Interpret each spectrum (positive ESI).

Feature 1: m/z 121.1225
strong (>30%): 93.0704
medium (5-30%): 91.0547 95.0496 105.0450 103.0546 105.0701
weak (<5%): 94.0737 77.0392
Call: Formula: undetermined. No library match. Observed at 1.9 min.

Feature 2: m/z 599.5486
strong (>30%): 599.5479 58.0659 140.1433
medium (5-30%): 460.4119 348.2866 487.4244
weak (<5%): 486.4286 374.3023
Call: Best ion formula, uncertain: C35H67N8+. Estimated probability 0.70. Observed at 1.8 min.
Ranked candidates for C35H66N8 [M+H]+: CC(C)(C)CC(C)(C)Nc1nc2nc(n1)N(C1CC(C)(C)NC(C)(C)C1)CCCCCCN2C1CC(C)(C)NC(C)(C)C1: 0.16; Cc1nc(NC2CCCCC2)nc(N(CCCCCCN(C)C2CC(C)(C)NC(C)(C)C2)C2CC(C)(C)NC(C)(C)C2)n1: 0.10; something else: 0.74
Peak assignments: 599.5479: precursor; 487.4244: C27H51N8+; 486.4286: C28H52N7+; 140.1433: C9H18N+; 58.0659: C3H8N+

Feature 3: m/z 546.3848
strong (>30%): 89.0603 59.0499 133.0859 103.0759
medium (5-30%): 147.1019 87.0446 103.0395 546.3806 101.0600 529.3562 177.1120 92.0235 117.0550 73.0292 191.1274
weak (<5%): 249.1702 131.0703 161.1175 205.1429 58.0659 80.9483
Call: Best ion formula, uncertain: C25H56NO11+. Class: Organooxygen compounds. Estimated probability 0.61. Observed at 1.7 min.
Ranked candidates for C25H52O11 [M+NH4]+: CCCCOCCOCCOCCOCCOCCOCCOCCOCCOCCOCCOC: 0.24; something else: 0.76
Peak assignments: 546.3806: precursor; 177.1120: C8H17O4+; 147.1019: C7H15O3+; 133.0859: C6H13O3+; 117.0550: C5H9O3+; 103.0759: C5H11O2+; 103.0395: C4H7O3+; 101.0600: C5H9O2+; 89.0603: C4H9O2+; 87.0446: C4H7O2+; 73.0292: C3H5O2+; 59.0499: C3H7O+

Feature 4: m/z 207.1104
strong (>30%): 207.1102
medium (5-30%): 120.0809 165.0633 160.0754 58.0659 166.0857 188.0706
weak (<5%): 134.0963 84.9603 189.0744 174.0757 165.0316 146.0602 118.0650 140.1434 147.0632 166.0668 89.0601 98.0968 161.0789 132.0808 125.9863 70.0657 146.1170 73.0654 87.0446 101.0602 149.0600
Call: C9H16N2NaO2+; most likely C9H16N2O2 as [M+Na]+. No structure assigned. This ion alone may not settle the call. Estimated probability 0.83. Observed at 1.8 min.
Peak assignments: 207.1102: precursor; 165.0633: C6H10N2NaO2+; 134.0963: C9H12N+; 132.0808: C9H10N+; 120.0809: C8H10N+; 118.0650: C8H8N+; 98.0968: C6H12N+; 70.0657: C4H8N+; 58.0659: C3H8N+

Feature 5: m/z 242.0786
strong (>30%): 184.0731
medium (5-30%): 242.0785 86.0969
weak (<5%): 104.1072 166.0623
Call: Best ion formula, uncertain: C7H17NO6P+. A better scan would help confirm this. Estimated probability 0.73. Observed at 1.6 min.
Ranked candidates for C7H17NO6P [M+H]+: C[N+](C)(C)CCOP(=O)(O)OCC(=O)O: 0.24; something else: 0.76
Peak assignments: 242.0785: precursor; 184.0731: C5H15NO4P+; 86.0969: C5H12N+

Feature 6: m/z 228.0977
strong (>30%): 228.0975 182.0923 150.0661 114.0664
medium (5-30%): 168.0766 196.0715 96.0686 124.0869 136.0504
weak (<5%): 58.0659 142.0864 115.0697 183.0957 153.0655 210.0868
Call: Likely COC(=O)NC(Cc1cncn1C)C(=O)O (C9H13N3O4, [M+H]+). Class: Carboxylic acids and derivatives. Estimated probability 0.75. Observed at 1.6 min.
Ranked candidates for C9H13N3O4 [M+H]+: COC(=O)NC(Cc1cncn1C)C(=O)O: 0.75; something else: 0.25
Peak assignments: 228.0975: precursor; 196.0715: C8H10N3O3+; 182.0923: C8H12N3O2+; 168.0766: C7H10N3O2+ (piece *NC(Cc1cncn1C)C(=O)O); 150.0661: C7H8N3O+; 142.0864: C7H12NO2+; 136.0504: C6H6N3O+; 124.0869: C6H10N3+; 114.0664: C4H8N3O+; 58.0659: C3H8N+

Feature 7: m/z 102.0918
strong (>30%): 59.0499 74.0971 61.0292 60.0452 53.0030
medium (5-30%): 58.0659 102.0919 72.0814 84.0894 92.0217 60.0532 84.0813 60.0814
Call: Best ion formula, uncertain: C5H12NO+. Estimated probability 0.90. Observed at 2.0 min.
Peak assignments: 102.0919: precursor; 84.0813: C5H10N+; 74.0971: C4H12N+; 72.0814: C4H10N+; 60.0814: C3H10N+; 60.0452: C2H6NO+; 59.0499: C3H7O+; 58.0659: C3H8N+

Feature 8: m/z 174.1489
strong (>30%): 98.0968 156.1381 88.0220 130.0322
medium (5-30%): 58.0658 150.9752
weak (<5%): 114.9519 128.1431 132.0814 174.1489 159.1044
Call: Ion formula C9H20NO2+; adduct and structure open. Estimated probability 1.00. Observed at 1.5 min.
Ranked candidates for C9H21NO3 [M+H-H2O]+: Triisopropanolamine, CC(O)CN(CC(C)O)CC(C)O: 0.30; something else: 0.70
Peak assignments: 174.1489: precursor; 156.1381: C9H18NO+; 98.0968: C6H12N+; 58.0658: C3H8N+

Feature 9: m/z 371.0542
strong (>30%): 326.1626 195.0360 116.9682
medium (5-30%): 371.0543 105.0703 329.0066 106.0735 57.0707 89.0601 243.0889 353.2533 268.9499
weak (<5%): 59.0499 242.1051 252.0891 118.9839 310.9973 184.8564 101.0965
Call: Reads as metal adduct ion. A better scan would help confirm this. Estimated probability 0.76. Observed at 2.0 min.

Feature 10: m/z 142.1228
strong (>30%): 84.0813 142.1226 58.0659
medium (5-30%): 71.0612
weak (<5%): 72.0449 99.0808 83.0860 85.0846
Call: C8H16NO+; most likely C8H15NO as [M+H]+. No structure assigned. Estimated probability 0.72. Observed at 1.5 min.
Peak assignments: 142.1226: precursor; 84.0813: C5H10N+; 72.0449: C3H6NO+; 58.0659: C3H8N+

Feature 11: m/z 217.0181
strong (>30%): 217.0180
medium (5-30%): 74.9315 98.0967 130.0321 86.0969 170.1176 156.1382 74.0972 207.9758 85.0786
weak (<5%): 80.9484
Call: Reads as inorganic or metal-containing ion. A better scan would help confirm this. Estimated probability 0.78. Observed at 1.5 min.

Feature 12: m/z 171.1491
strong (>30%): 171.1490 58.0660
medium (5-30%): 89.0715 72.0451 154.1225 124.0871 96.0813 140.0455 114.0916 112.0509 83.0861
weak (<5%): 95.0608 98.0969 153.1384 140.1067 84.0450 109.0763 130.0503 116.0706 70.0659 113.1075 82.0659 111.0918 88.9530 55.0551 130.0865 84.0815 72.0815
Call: C9H19N2O+; most likely C9H18N2O as [M+H]+. No structure assigned. Estimated probability 0.81. Observed at 1.7 min.
Ranked candidates for C9H18N2O [M+H]+: CC1(C)CC(=NO)CC(C)(C)N1: 0.10; something else: 0.90
Peak assignments: 171.1490: precursor; 154.1225: C9H16NO+; 153.1384: C9H17N2+; 140.1067: C8H14NO+; 114.0916: C6H12NO+; 113.1075: C6H13N2+; 111.0918: C6H11N2+; 109.0763: C6H9N2+; 98.0969: C6H12N+; 96.0813: C6H10N+; 89.0715: C3H9N2O+; 84.0815: C5H10N+; 84.0450: C4H6NO+; 83.0861: C6H11+; 82.0659: C5H8N+; 72.0815: C4H10N+; 72.0451: C3H6NO+; 70.0659: C4H8N+; 58.0660: C3H8N+; 55.0551: C4H7+

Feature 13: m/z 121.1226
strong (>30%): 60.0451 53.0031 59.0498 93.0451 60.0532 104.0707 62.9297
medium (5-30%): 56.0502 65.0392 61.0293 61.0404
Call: Formula: undetermined. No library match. Observed at 1.5 min.

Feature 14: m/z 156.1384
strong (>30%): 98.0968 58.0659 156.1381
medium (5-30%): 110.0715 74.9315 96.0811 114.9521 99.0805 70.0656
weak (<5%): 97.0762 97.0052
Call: Tentatively Triacetonamine, CC1(C)CC(=O)CC(C)(C)N1 (C9H17NO, [M+H]+). Estimated probability 0.66. Observed at 1.5 min.
Ranked candidates for C9H17NO [M+H]+: Triacetonamine, CC1(C)CC(=O)CC(C)(C)N1: 0.66; something else: 0.34
Peak assignments: 156.1381: precursor; 99.0805: C6H11O+; 98.0968: C6H12N+; 96.0811: C6H10N+; 70.0656: C4H8N+; 58.0659: C3H8N+

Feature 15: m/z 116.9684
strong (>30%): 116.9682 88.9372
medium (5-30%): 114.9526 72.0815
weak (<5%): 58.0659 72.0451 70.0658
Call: Reads as inorganic or metal-containing ion. Estimated probability 0.80. Observed at 1.5 min.

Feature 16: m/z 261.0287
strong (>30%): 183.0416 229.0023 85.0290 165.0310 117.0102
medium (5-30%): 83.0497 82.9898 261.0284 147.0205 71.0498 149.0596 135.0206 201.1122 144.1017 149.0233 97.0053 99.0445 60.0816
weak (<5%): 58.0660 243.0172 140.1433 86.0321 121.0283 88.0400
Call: Reads as calcium adduct ion (CaC8H13O7+). Estimated probability 0.67. Observed at 1.8 min.

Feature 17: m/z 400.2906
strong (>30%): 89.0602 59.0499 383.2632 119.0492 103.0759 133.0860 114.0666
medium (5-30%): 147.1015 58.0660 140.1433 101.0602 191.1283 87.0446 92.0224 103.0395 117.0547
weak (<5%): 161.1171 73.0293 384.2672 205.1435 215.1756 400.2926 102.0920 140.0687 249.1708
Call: Best ion formula, uncertain: C18H42NO8+. Class: Organooxygen compounds. Estimated probability 0.81. Observed at 1.7 min.
Peak assignments: 400.2926: precursor; 205.1435: C10H21O4+; 191.1283: C9H19O4+; 161.1171: C8H17O3+; 147.1015: C7H15O3+; 133.0860: C6H13O3+; 119.0492: C8H7O+; 117.0547: C5H9O3+; 103.0759: C5H11O2+; 103.0395: C4H7O3+; 101.0602: C5H9O2+; 89.0602: C4H9O2+; 87.0446: C4H7O2+; 73.0293: C3H5O2+; 59.0499: C3H7O+

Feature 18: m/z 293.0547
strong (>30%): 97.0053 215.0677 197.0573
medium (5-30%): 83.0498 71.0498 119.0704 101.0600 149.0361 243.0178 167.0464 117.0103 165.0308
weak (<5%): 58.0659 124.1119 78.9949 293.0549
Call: C7H19O8P2+; most likely C7H18O8P2 as [M+H]+. No structure assigned. Class: Organic phosphonic acids and derivatives. A better scan would help confirm this. Estimated probability 0.87. Observed at 1.6 min.
Ranked candidates for C7H18O8P2 [M+H]+: CP(=O)(O)OCC(CO)(CO)COP(C)(=O)O: 0.37; something else: 0.63
Peak assignments: 293.0549: precursor; 197.0573: C6H14O5P+; 167.0464: C5H12O4P+; 165.0308: C5H10O4P+; 149.0361: C5H10O3P+; 119.0704: C5H11O3+; 101.0600: C5H9O2+; 97.0053: CH6O3P+; 83.0498: C5H7O+; 71.0498: C4H7O+

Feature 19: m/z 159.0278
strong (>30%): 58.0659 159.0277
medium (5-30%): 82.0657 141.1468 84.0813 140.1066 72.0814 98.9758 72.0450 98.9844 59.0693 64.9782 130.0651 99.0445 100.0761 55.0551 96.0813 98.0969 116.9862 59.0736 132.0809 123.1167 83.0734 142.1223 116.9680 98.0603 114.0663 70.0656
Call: Reads as inorganic or metal-containing ion. A better scan would help confirm this. Estimated probability 0.74. Observed at 1.8 min.

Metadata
Sample origin: Homo sapiens
Mass spectrometer: Q-Exactive MS
Study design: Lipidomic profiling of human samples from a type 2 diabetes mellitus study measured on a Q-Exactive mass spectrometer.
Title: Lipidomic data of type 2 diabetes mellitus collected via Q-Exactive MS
